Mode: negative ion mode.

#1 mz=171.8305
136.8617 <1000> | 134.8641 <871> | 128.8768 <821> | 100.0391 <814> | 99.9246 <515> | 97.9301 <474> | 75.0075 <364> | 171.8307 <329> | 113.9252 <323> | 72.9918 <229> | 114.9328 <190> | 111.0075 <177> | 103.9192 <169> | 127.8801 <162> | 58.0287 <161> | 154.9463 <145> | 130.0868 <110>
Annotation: Likely inorganic or metal-containing ion. The spectrum may be mixed. Retention time: 183 s. CE 40.

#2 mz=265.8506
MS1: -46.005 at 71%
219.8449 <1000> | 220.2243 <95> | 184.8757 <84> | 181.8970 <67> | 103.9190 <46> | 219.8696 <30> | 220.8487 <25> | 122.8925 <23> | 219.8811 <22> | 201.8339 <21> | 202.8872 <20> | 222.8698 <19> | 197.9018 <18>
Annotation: Likely inorganic or metal-containing ion. Retention time: 184 s. CE 40.

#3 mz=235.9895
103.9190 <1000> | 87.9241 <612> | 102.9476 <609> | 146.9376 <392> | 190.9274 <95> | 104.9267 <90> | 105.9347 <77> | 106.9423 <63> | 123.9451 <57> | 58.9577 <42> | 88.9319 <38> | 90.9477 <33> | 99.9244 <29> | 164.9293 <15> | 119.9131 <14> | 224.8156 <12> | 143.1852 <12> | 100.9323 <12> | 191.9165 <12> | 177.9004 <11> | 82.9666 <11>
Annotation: Likely inorganic or metal-containing ion. The spectrum may be mixed. Retention time: 184 s. CE 40.

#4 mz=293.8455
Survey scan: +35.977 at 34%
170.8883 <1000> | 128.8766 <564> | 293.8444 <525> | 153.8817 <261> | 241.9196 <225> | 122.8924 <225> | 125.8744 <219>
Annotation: Likely inorganic or metal-containing ion. Retention time: 185 s. CE 40.

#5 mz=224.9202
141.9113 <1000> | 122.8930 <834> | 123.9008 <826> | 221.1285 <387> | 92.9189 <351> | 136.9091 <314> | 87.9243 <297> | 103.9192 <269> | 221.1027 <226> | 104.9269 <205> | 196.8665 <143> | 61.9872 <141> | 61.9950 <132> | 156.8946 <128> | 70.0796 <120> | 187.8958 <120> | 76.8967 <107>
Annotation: Likely inorganic or metal-containing ion. The spectrum may be mixed. Retention time: 185 s. CE 40.

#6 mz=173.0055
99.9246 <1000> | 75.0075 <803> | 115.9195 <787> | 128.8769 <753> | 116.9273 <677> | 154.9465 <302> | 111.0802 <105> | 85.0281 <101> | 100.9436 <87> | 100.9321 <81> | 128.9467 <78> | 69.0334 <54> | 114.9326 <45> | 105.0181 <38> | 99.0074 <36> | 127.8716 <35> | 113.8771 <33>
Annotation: Likely inorganic or metal-containing ion. The spectrum may be mixed. Retention time: 186 s. CE 40.

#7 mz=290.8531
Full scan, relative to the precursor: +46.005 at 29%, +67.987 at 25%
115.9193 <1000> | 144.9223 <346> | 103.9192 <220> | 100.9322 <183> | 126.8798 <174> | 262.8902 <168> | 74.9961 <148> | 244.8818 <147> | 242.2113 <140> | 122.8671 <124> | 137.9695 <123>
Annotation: Likely inorganic or metal-containing ion. Retention time: 186 s. CE 40.

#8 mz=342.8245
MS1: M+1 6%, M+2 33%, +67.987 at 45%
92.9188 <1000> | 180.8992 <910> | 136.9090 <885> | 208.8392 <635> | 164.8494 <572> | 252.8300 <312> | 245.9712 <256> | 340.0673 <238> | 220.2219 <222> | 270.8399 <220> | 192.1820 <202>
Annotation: Likely inorganic or metal-containing ion. Retention time: 187 s. CE 40.

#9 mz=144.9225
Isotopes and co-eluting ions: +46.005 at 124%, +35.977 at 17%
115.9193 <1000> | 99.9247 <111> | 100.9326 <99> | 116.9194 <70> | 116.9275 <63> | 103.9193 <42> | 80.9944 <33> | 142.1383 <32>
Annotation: Likely iron adduct ion: FeC2HO4-. Retention time: 187 s. CE 40.

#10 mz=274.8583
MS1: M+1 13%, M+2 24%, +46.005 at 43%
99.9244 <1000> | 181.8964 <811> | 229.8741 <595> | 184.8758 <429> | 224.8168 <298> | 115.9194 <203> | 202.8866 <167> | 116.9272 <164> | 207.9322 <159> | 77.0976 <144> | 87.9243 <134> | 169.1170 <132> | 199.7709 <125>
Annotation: Likely inorganic or metal-containing ion. Retention time: 187 s. CE 40.

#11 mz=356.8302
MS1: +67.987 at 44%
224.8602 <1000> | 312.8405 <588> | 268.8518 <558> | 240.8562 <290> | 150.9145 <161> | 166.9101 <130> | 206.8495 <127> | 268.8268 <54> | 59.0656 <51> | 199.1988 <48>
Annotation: Likely inorganic or metal-containing ion. Retention time: 188 s. CE 40.

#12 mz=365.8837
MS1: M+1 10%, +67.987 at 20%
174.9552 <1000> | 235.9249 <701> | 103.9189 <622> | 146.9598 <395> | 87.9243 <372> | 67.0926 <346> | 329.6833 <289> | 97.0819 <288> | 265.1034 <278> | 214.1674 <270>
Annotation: Likely inorganic or metal-containing ion. Retention time: 188 s. CE 40.

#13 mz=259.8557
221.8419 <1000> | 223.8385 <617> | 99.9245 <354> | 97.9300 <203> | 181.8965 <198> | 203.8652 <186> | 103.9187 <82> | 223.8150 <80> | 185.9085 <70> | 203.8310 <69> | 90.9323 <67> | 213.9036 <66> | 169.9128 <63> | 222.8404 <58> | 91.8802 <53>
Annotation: Likely inorganic or metal-containing ion. The spectrum may be mixed. Retention time: 188 s. CE 40.

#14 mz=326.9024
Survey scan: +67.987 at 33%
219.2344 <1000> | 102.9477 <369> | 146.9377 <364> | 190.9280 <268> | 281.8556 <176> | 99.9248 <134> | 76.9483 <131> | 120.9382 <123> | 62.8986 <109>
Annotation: Likely inorganic or metal-containing ion. Retention time: 188 s. CE 40.

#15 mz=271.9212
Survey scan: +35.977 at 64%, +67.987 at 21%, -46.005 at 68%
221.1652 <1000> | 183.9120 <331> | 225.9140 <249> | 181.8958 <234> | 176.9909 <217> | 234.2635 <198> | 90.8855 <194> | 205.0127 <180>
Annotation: Likely inorganic or metal-containing ion. A better scan would help confirm this. Retention time: 188 s. CE 40.

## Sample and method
Sample origin: Edwardsiella tarda
MS platform: Agilent 6470A
Strain: ATCC 15947
Time: 5 h
Material: Bacterial cells
Treatment: exogenous L-arginine
Medium: M9 minimal medium
Sample: sample source: Wild-type
Dataset: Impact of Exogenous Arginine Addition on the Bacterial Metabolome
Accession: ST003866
